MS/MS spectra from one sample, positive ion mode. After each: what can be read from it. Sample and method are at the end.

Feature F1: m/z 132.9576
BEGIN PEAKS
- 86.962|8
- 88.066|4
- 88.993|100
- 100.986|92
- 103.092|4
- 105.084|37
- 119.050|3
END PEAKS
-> Likely inorganic or metal-containing ion. This scan alone may not settle the call. RT = 11.4 min

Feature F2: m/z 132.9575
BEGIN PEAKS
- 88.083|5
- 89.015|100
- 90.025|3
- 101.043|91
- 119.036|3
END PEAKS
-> Likely inorganic or metal-containing ion. This scan alone may not settle the call. RT = 11.6 min

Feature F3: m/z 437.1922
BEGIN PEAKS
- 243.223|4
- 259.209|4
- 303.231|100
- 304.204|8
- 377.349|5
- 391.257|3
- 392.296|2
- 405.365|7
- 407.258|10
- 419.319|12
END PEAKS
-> Ion formula probably C24H30NaO6+. Another ion of the same compound would help confirm this. Much of the strong signal is not assigned to this ion. RT = 11.5 min

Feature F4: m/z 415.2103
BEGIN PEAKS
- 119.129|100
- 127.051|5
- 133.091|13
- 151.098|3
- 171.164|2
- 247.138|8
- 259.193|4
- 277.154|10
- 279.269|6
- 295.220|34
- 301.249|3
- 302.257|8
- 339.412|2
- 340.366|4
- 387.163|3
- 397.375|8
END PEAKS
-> Ion formula probably C24H31O6+. This scan alone may not settle the call. Much of the strong signal is not assigned to this ion. RT = 11.5 min

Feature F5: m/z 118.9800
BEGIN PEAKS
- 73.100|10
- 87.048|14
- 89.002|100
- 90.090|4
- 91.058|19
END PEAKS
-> Likely inorganic or metal-containing ion. This scan alone may not settle the call. RT = 11.4 min

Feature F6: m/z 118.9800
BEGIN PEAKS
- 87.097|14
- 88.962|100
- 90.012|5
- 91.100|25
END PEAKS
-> Likely inorganic or metal-containing ion. This scan alone may not settle the call. RT = 11.4 min

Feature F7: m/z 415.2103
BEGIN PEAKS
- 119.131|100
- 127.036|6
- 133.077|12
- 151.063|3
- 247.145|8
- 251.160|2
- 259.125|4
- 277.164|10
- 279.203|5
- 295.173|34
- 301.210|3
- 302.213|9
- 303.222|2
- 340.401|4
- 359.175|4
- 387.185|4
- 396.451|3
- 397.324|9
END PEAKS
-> Ion formula probably C24H31O6+. This scan alone may not settle the call. Much of the strong signal is not assigned to this ion. RT = 11.5 min

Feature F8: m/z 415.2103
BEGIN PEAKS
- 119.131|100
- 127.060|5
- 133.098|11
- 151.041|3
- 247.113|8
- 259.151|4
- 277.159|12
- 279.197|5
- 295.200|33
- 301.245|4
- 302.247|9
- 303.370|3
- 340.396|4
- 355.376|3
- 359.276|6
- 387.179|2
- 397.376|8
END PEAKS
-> Ion formula probably C24H31O6+. This scan alone may not settle the call. Much of the strong signal is not assigned to this ion. RT = 11.5 min

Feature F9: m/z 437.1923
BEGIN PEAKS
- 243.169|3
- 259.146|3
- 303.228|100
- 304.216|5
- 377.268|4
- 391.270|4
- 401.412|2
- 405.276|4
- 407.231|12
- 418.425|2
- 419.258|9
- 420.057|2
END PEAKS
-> Ion formula probably C24H30NaO6+. Another ion of the same compound would help confirm this. Much of the strong signal is not assigned to this ion. RT = 11.5 min

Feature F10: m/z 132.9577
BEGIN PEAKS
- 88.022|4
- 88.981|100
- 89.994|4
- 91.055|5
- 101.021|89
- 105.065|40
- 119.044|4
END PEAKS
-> Likely inorganic or metal-containing ion. This scan alone may not settle the call. RT = 11.4 min

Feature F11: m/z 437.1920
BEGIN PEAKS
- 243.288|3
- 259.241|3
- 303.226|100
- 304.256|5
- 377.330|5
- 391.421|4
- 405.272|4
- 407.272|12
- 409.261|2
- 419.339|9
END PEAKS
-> Ion formula probably C24H30NaO6+. Another ion of the same compound would help confirm this. Much of the strong signal is not assigned to this ion. RT = 11.5 min

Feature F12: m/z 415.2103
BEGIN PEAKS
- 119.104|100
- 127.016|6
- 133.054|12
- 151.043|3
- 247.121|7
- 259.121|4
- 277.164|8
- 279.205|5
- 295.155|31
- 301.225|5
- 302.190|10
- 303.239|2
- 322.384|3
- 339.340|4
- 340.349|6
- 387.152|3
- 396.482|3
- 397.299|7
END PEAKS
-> Ion formula probably C24H31O6+. This scan alone may not settle the call. Much of the strong signal is not assigned to this ion. RT = 11.5 min

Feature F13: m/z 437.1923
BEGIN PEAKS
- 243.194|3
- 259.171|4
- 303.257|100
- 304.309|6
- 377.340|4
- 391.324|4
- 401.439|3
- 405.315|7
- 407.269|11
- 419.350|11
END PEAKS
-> Ion formula probably C24H30NaO6+. Another ion of the same compound would help confirm this. Much of the strong signal is not assigned to this ion. RT = 11.5 min

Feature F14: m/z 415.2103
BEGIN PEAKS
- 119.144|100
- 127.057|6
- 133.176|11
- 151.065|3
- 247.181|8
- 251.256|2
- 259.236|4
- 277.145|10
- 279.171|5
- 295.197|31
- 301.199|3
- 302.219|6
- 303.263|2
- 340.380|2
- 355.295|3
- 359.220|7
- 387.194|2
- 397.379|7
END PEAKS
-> Ion formula probably C24H31O6+. This scan alone may not settle the call. Much of the strong signal is not assigned to this ion. RT = 11.5 min

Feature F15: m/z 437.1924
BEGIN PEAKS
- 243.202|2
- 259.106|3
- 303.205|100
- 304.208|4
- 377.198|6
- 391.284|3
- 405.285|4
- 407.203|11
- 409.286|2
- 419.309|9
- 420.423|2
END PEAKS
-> Ion formula probably C24H30NaO6+. Another ion of the same compound would help confirm this. Much of the strong signal is not assigned to this ion. RT = 11.5 min

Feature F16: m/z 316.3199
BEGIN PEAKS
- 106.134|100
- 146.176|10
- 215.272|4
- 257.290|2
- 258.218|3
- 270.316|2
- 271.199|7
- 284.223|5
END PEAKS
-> Ion formula probably C19H42NO2+. This scan alone may not settle the call. Much of the strong signal is not assigned to this ion. RT = 11.4 min

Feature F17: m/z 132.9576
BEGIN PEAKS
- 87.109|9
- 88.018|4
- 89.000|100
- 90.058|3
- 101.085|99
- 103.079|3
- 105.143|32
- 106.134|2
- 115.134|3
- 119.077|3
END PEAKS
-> Likely inorganic or metal-containing ion. This scan alone may not settle the call. RT = 11.5 min

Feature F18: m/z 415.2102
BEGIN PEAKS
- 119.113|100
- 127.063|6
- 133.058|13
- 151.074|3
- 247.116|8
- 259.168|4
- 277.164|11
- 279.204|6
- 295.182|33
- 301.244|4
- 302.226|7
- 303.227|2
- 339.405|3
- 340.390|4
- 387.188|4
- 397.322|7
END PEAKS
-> Ion formula probably C24H31O6+. This scan alone may not settle the call. Much of the strong signal is not assigned to this ion. RT = 11.5 min

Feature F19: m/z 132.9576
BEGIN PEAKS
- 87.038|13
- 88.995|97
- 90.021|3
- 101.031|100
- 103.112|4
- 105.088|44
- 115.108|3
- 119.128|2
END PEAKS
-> Likely inorganic or metal-containing ion. This scan alone may not settle the call. RT = 11.5 min

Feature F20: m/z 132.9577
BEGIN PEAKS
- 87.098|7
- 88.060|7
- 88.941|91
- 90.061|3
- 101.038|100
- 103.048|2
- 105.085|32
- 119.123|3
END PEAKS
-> Likely inorganic or metal-containing ion. This scan alone may not settle the call. RT = 11.5 min

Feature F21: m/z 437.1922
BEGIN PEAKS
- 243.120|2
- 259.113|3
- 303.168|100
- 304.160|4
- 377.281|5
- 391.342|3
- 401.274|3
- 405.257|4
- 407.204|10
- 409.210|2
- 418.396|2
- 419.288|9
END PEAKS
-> Ion formula probably C24H30NaO6+. Another ion of the same compound would help confirm this. Much of the strong signal is not assigned to this ion. RT = 11.5 min

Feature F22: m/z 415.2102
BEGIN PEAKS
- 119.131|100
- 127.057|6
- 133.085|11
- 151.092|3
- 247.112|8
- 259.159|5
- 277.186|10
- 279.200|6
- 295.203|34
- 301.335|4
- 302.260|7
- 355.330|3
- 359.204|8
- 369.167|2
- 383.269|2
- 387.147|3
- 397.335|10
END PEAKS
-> Ion formula probably C24H31O6+. This scan alone may not settle the call. Much of the strong signal is not assigned to this ion. RT = 11.6 min

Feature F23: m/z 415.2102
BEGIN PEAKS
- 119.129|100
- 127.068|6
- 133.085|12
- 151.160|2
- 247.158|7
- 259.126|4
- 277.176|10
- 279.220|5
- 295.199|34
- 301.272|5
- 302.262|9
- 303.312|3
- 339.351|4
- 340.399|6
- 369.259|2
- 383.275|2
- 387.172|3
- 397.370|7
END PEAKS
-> Ion formula probably C24H31O6+. This scan alone may not settle the call. Much of the strong signal is not assigned to this ion. RT = 11.5 min

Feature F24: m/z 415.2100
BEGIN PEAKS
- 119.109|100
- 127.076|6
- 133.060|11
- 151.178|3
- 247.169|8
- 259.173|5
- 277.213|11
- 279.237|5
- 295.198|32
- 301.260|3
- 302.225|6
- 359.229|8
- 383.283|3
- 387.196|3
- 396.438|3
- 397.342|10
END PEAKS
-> Ion formula probably C24H31O6+. This scan alone may not settle the call. Much of the strong signal is not assigned to this ion. RT = 11.6 min

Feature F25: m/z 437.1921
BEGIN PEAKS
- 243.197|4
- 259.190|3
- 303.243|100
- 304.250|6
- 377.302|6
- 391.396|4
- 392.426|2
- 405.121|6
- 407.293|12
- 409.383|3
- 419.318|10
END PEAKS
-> Ion formula probably C24H30NaO6+. Another ion of the same compound would help confirm this. Much of the strong signal is not assigned to this ion. RT = 11.5 min

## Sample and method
Mass spectrometer: LTQ Orbitrap Velos (Thermo Scientific)
Run type: pooled QC
Study: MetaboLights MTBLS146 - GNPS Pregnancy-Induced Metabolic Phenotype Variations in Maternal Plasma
Tags: Homo sapiens
